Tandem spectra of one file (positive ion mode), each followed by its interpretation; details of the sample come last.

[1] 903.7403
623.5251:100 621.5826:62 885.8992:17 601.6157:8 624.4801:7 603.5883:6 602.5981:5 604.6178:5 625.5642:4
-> Ion C57H100NaO6+, likely [M+Na]+ of C57H100O6; structure open. Likely class: Glycerolipids. This scan alone may not settle the call. Elutes at 1641 s.
Peaks: 603.5883 C44H75+

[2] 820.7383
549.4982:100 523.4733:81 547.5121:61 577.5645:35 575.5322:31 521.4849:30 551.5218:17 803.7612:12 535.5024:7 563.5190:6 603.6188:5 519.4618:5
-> Tentative composition C51H98NO6+. Elutes at 1646 s.

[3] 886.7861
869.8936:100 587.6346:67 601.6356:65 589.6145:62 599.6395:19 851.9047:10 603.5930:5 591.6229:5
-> Tentative composition C56H104NO6+. Elutes at 1652 s.

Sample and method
Instrument: LTQ Velos ETD
This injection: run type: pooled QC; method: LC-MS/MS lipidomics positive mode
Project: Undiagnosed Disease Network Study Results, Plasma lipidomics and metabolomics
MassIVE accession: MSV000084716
